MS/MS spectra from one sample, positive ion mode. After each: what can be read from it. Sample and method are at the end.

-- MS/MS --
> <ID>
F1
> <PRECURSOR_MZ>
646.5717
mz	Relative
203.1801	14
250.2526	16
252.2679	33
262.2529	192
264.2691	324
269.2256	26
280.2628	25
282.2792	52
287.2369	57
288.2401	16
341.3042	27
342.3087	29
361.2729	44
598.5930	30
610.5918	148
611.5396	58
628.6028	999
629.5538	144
The ion is C41H76NO4+. Much of the strong signal is not assigned to this ion. Elutes at 8.1 min.

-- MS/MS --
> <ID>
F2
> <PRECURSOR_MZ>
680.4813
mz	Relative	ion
383.1415	11
439.2046	48	C26H32O4P+
495.2655	202	C30H40O4P+
551.3279	230	C34H48O4P+
607.3896	341	C38H56O4P+ (loss of C4H11N)
662.6472	11
663.4531	999	C42H64O4P+ (loss of NH3)
680.4803	164	C42H67NO4P+ (precursor)
Tentatively Tris(2,4-di-tert-butylphenyl)phosphate, CC(C)(C)c1ccc(OP(=O)(Oc2ccc(C(C)(C)C)cc2C(C)(C)C)Oc2ccc(C(C)(C)C)cc2C(C)(C)C)c(C(C)(C)C)c1 (C42H63O4P, [M+NH4]+). Class: Organic phosphoric acids and derivatives. Elutes at 8.1 min.
Possible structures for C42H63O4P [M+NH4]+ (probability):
  Tris(2,4-di-tert-butylphenyl)phosphate, CC(C)(C)c1ccc(OP(=O)(Oc2ccc(C(C)(C)C)cc2C(C)(C)C)Oc2ccc(C(C)(C)C)cc2C(C)(C)C)c(C(C)(C)C)c1 (0.61)
  tris(3,5-ditert-butylphenyl) phosphate, CC(C)(C)c1cc(OP(=O)(Oc2cc(C(C)(C)C)cc(C(C)(C)C)c2)Oc2cc(C(C)(C)C)cc(C(C)(C)C)c2)cc(C(C)(C)C)c1 (0.04)
  none of these (0.35)

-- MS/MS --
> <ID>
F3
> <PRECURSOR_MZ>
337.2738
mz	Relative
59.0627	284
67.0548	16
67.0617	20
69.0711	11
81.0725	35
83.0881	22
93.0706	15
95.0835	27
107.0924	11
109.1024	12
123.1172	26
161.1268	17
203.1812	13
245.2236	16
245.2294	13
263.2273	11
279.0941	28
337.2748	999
Tentative composition C21H37O3+. This spectrum alone may not be enough to confirm it. Elutes at 8.1 min.

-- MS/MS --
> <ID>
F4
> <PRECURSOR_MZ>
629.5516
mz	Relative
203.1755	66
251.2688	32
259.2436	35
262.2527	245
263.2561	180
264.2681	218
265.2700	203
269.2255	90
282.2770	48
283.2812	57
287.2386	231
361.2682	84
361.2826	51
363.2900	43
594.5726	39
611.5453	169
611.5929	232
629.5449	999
Tentative composition C41H73O4+. A better scan would help confirm this. Elutes at 8.1 min.

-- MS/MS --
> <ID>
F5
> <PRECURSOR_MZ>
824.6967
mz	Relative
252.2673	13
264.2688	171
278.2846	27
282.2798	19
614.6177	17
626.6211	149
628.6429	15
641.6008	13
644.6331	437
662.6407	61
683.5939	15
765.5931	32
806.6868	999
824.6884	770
Losses from the precursor: H2O to 806.6868, C6H12O6 to 644.6331. Elutes at 8.2 min.

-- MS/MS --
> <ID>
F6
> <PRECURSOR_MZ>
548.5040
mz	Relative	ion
107.0496	152	C7H7O+
121.0724	21
149.0587	331
163.1090	51
167.0698	147	C9H11O3+
205.1187	29
205.1321	17
219.1754	23
223.1337	15
418.0186	16
419.3507	864	C27H47O3+
475.4154	999	C31H55O3+ (loss of C4H11N)
531.4650	111
531.4927	64
531.5279	41
548.5013	751	C35H66NO3+ (precursor)
[M+NH4]+ of C35H62O3; probably Irganox 1076, CCCCCCCCCCCCCCCCCCOC(=O)CCc1cc(C(C)(C)C)c(O)c(C(C)(C)C)c1 or a near isomer. Class: Fatty Acyls. Elutes at 8.2 min.
Possible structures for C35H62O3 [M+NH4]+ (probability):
  Irganox 1076, CCCCCCCCCCCCCCCCCCOC(=O)CCc1cc(C(C)(C)C)c(O)c(C(C)(C)C)c1 (0.76)
  octadecyl 3-(2,3-ditert-butyl-4-hydroxyphenyl)propanoate, CCCCCCCCCCCCCCCCCCOC(=O)CCc1ccc(O)c(C(C)(C)C)c1C(C)(C)C (0.03)
  none of these (0.21)

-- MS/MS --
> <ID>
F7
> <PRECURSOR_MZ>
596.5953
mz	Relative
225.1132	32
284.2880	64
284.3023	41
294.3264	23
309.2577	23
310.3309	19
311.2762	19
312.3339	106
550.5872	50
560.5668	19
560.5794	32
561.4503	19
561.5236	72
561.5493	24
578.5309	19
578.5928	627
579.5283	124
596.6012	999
The ion is C38H78NO3+. A better scan would help confirm this. Elutes at 8.2 min.

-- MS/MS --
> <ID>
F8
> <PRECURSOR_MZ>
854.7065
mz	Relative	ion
184.0731	16
252.2679	11
264.2685	60	C18H34N+
290.2844	25
292.2992	15
644.6352	54	C43H82NO2+
656.6328	299	C44H82NO2+
658.6446	28
674.6406	363	C48H82O+•
692.6515	38
795.5792	47
836.6957	999	C50H94NO8+ (loss of H2O)
Tentatively the lipid HexCer 44:2;O3 (C50H95NO9, [M+H]+). Elutes at 8.2 min.

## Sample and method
Organism or sample type: Mus musculus
Material: dorsal root ganglia
Treatment: high-fat diet plus streptozotocin
Strain: C57BL/6
Time: 24 weeks of age
Data set: Metabolomics Workbench ST000676 - GNPS - Effect of high fat diet and streptozotocin treatment on neuropathy
